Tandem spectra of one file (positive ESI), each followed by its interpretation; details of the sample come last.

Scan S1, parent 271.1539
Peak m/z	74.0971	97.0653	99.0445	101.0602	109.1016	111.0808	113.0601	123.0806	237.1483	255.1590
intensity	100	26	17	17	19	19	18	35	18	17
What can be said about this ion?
Ion formula C14H23O5+; adduct and structure open. A better scan would help confirm this. Eluted at 3.4 min.
Assigned peaks: m/z 123.0806 C8H11O+ (loss of C6H12O4); m/z 113.0601 C6H9O2+ (loss of C8H14O3); m/z 111.0808 C7H11O+ (loss of C7H12O4); m/z 109.1016 C8H13+ (loss of C6H10O5); m/z 101.0602 C5H9O2+ (loss of C9H14O3); m/z 99.0445 C5H7O2+ (loss of C9H16O3); m/z 97.0653 C6H9O+ (loss of C8H14O4)

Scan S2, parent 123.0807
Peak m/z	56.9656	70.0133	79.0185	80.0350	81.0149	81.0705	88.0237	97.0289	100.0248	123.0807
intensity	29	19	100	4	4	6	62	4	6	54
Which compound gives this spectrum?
Ion formula C8H11O+; adduct and structure open. Possibly formed in the source. Eluted at 3.5 min.

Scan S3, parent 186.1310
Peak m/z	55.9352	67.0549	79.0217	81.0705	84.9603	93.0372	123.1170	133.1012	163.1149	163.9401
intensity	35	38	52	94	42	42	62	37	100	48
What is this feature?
Small ions: 123.1170 C9H15+, 81.0705 C6H9+. Eluted at 3.2 min.

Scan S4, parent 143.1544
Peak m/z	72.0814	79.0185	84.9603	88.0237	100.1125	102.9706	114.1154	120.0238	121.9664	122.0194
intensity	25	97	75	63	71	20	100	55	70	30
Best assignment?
Likely formula C8H18N2 ([M+H]+, ion C8H19N2+). Much of the strong signal is not assigned to this ion. Eluted at 3.2 min.

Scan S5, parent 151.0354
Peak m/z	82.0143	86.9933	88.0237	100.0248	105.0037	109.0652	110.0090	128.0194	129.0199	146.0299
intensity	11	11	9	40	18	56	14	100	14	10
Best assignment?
Likely magnesium adduct ion: MgC5H7N2O2+. Eluted at 3.5 min.

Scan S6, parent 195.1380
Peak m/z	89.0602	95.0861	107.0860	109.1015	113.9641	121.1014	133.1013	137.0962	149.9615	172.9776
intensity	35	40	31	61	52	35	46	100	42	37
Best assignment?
Likely formula C12H18O2 ([M+H]+, ion C12H19O2+). Eluted at 3.1 min.
Assigned peaks: m/z 137.0962 C9H13O+ (loss of C3H6O); m/z 133.1013 C10H13+ (loss of C2H6O2); m/z 121.1014 C9H13+ (loss of C3H6O2); m/z 109.1015 C8H13+ (loss of C4H6O2); m/z 107.0860 C8H11+ (loss of C4H8O2); m/z 95.0861 C7H11+ (loss of C5H8O2)

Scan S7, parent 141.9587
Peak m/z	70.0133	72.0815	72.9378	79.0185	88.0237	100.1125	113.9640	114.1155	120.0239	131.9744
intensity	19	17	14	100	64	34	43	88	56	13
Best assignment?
Likely iron adduct ion: FeC3H4NO2+. A better scan would help confirm this. Eluted at 3.1 min.

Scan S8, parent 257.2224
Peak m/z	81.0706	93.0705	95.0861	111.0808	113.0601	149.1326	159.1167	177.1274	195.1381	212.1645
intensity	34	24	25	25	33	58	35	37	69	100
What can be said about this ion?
Tentative composition C14H29N2O2+. Another ion of the same compound would help confirm this. Eluted at 3.4 min.
Assigned peaks: m/z 212.1645 C12H22NO2+ (loss of C2H7N); m/z 149.1326 C11H17+ (loss of C3H12N2O2); m/z 113.0601 C6H9O2+ (loss of C8H20N2); m/z 111.0808 C7H11O+ (loss of C7H18N2O); m/z 95.0861 C7H11+ (loss of C7H18N2O2); m/z 93.0705 C7H9+ (loss of C7H20N2O2); m/z 81.0706 C6H9+ (loss of C8H20N2O2)

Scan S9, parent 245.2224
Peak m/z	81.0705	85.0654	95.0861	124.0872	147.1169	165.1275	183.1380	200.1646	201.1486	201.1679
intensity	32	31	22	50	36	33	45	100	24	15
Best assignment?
Precursor loses C2H7N to 200.1646. Small ions: 85.0654 C5H9O+. Eluted at 3.3 min.

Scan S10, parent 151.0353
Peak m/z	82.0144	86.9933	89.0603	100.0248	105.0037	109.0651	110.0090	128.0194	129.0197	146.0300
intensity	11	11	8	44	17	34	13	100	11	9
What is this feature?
Likely magnesium adduct ion: MgC5H7N2O2+. Eluted at 3.1 min.

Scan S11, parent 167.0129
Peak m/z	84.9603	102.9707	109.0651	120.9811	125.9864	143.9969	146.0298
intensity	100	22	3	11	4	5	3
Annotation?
Reads as inorganic or metal-containing ion. Eluted at 3.3 min.

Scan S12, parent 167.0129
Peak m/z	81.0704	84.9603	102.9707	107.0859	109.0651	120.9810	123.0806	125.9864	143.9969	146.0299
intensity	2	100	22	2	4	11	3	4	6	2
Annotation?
Reads as inorganic or metal-containing ion. Eluted at 3.0 min.

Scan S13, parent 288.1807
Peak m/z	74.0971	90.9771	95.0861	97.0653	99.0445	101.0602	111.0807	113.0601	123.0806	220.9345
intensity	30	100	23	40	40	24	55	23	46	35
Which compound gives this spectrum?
Tentative composition C14H26NO5+. Eluted at 3.5 min.
Assigned peaks: m/z 123.0806 C8H11O+ (loss of C6H15NO4); m/z 113.0601 C6H9O2+ (loss of C8H17NO3); m/z 111.0807 C7H11O+ (loss of C7H15NO4); m/z 101.0602 C5H9O2+ (loss of C9H17NO3); m/z 99.0445 C5H7O2+ (loss of C9H19NO3); m/z 97.0653 C6H9O+ (loss of C8H17NO4); m/z 95.0861 C7H11+ (loss of C7H15NO5)

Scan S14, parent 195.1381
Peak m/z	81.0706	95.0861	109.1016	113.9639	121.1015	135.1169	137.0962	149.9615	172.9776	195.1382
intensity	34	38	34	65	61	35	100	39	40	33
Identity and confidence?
Likely formula C12H18O2 ([M+H]+, ion C12H19O2+). Eluted at 3.3 min.
Assigned peaks: m/z 195.1382 precursor; m/z 137.0962 C9H13O+ (loss of C3H6O); m/z 135.1169 C10H15+ (loss of C2H4O2); m/z 121.1015 C9H13+ (loss of C3H6O2); m/z 109.1016 C8H13+ (loss of C4H6O2); m/z 95.0861 C7H11+ (loss of C5H8O2); m/z 81.0706 C6H9+ (loss of C6H10O2)

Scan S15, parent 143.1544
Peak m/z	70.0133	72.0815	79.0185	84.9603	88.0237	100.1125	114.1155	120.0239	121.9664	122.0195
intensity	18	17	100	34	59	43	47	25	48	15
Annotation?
Likely formula C8H18N2 ([M+H]+, ion C8H19N2+). Much of the strong signal is not assigned to this ion. Eluted at 3.6 min.

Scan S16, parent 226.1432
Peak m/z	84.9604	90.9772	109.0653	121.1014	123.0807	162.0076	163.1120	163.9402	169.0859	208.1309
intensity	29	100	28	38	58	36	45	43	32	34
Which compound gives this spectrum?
Tentative composition C12H20NO3+. This spectrum alone may not be enough to confirm it. Eluted at 3.0 min.
Assigned peaks: m/z 169.0859 C9H13O3+ (loss of C3H7N); m/z 163.1120 C11H15O+ (loss of CH5NO2); m/z 123.0807 C8H11O+ (loss of C4H9NO2); m/z 121.1014 C9H13+ (loss of C3H7NO3); m/z 109.0653 C7H9O+ (loss of C5H11NO2)

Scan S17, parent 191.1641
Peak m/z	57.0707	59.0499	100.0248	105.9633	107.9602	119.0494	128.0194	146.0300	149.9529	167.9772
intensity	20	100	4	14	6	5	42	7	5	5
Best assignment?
Likely formula C10H22O3 ([M+H]+, ion C10H23O3+). Eluted at 3.3 min.
Assigned peaks: m/z 59.0499 C3H7O+ (loss of C7H16O2); m/z 57.0707 C4H9+ (loss of C6H14O3)
Possible structures for C10H22O3 [M+H]+ (probability): 1-(1-butoxypropan-2-yloxy)propan-2-ol, CCCCOCC(C)OCC(C)O, p=0.27; 2-(2-butoxypropoxy)propan-1-ol, CCCCOC(C)COC(C)CO, p=0.05; 3-(3-butoxypropoxy)propan-1-ol, CCCCOCCCOCCCO (in silico), p=0.03; 1-(2-butoxypropoxy)propan-2-ol, CCCCOC(C)COCC(C)O, p=0.03; something else, p=0.62

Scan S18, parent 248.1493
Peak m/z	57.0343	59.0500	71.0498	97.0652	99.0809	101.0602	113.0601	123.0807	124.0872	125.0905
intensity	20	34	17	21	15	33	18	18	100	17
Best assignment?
Tentative composition C11H22NO5+. This spectrum alone may not be enough to confirm it. Eluted at 3.3 min.
Assigned peaks: m/z 123.0807 C8H11O+ (loss of C3H11NO4); m/z 113.0601 C6H9O2+ (loss of C5H13NO3); m/z 101.0602 C5H9O2+ (loss of C6H13NO3); m/z 99.0809 C6H11O+ (loss of C5H11NO4); m/z 97.0652 C6H9O+ (loss of C5H13NO4); m/z 71.0498 C4H7O+ (loss of C7H15NO4); m/z 59.0500 C3H7O+ (loss of C8H15NO4); m/z 57.0343 C3H5O+ (loss of C8H17NO4)

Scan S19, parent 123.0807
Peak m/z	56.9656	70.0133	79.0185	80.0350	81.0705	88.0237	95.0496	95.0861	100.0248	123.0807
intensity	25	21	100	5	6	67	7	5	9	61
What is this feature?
Likely formula C8H10O ([M+H]+, ion C8H11O+). Eluted at 3.1 min.

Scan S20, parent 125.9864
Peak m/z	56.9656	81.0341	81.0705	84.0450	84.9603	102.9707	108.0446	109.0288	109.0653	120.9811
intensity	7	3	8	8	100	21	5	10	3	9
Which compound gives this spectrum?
Likely calcium adduct ion: CaC3H4NO2+. Eluted at 3.2 min.

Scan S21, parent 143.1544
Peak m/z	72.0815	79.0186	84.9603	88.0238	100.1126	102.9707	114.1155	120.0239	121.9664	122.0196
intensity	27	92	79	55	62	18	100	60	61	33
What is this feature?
Likely formula C8H18N2 ([M+H]+, ion C8H19N2+). Much of the strong signal is not assigned to this ion. Eluted at 3.0 min.

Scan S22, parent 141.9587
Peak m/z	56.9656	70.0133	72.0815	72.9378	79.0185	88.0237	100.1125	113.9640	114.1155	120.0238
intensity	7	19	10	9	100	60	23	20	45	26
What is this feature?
Likely iron adduct ion: FeC3H4NO2+. A better scan would help confirm this. Eluted at 3.6 min.

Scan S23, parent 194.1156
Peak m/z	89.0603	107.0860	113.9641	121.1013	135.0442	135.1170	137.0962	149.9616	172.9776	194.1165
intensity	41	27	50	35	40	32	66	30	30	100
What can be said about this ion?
Small ions: 89.0603 C4H9O2+. Often a marker: 89.0603 (polyethylene glycol unit); isomers are possible. Eluted at 3.1 min.

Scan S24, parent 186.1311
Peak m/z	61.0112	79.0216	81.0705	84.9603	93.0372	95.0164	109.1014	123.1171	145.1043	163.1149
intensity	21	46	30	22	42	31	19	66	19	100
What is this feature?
Small ions: 123.1171 C9H15+, 109.1014 C8H13+, 81.0705 C6H9+. Eluted at 3.6 min.

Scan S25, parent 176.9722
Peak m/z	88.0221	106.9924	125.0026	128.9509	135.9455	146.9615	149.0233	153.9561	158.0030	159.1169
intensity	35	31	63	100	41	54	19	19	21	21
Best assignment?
Reads as inorganic or metal-containing ion. Eluted at 3.0 min.

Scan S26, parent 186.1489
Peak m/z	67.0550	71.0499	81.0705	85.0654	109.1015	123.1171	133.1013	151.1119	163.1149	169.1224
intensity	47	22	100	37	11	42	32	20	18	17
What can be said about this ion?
Likely formula C10H16O2 ([M+NH4]+, ion C10H20NO2+). Eluted at 3.1 min.
Assigned peaks: m/z 169.1224 C10H17O2+ (loss of NH3); m/z 151.1119 C10H15O+ (loss of H2O + NH3); m/z 133.1013 C10H13+ (loss of 2 H2O + NH3); m/z 123.1171 C9H15+ (loss of CH5NO2); m/z 109.1015 C8H13+ (loss of C2H7NO2); m/z 85.0654 C5H9O+ (loss of C5H11NO); m/z 81.0705 C6H9+ (loss of C4H11NO2); m/z 71.0499 C4H7O+ (loss of C6H13NO); m/z 67.0550 C5H7+ (loss of C5H13NO2)

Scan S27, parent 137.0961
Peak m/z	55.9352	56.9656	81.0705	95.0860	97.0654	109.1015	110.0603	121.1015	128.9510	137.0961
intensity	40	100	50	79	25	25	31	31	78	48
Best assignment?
Likely formula C9H12O ([M+H]+, ion C9H13O+). Eluted at 3.1 min.

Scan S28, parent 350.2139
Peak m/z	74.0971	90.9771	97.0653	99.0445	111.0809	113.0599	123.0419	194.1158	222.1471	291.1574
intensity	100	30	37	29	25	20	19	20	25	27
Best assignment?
Small ions: 113.0599 C6H9O2+, 111.0809 C7H11O+, 99.0445 C5H7O2+, 97.0653 C6H9O+. Eluted at 3.4 min.

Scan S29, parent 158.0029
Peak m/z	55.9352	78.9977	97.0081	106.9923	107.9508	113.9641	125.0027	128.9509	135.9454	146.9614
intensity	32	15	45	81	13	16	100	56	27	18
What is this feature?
Not annotated. Eluted at 3.1 min.

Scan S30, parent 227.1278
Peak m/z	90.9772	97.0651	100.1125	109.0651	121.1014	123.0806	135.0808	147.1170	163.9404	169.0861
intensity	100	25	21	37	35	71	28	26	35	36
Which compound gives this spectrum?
Ion formula C12H19O4+; adduct and structure open. Eluted at 3.3 min.
Assigned peaks: m/z 169.0861 C9H13O3+ (loss of C3H6O); m/z 147.1170 C11H15+ (loss of CH4O4); m/z 135.0808 C9H11O+ (loss of C3H8O3); m/z 123.0806 C8H11O+ (loss of C4H8O3); m/z 121.1014 C9H13+ (loss of C3H6O4); m/z 109.0651 C7H9O+ (loss of C5H10O3); m/z 97.0651 C6H9O+ (loss of C6H10O3)

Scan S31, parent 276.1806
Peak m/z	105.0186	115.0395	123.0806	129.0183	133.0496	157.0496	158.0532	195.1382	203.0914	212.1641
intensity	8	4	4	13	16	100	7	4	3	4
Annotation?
Ion formula C13H26NO5+; adduct and structure open. A better scan would help confirm this. Much of the strong signal is not assigned to this ion. Eluted at 3.4 min.

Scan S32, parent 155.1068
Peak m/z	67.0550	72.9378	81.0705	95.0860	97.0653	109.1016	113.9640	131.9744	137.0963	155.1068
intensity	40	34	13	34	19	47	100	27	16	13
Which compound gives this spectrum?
Ion formula C9H15O2+; adduct and structure open. Eluted at 3.0 min.

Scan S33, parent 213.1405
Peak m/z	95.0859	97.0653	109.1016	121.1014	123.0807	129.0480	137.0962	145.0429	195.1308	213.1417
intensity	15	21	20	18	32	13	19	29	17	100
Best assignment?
Precursor loses H2O to 195.1308. Small ions: 121.1014 C9H13+, 109.1016 C8H13+, 95.0859 C7H11+. Eluted at 3.0 min.

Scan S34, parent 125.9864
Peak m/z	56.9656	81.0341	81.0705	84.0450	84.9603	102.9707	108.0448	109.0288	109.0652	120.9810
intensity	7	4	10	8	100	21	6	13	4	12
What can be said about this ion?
Likely calcium adduct ion: CaC3H4NO2+. Eluted at 3.1 min.

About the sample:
MS platform: Q Exactive
Study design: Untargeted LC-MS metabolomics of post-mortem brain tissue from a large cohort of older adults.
Run type: blank
Title: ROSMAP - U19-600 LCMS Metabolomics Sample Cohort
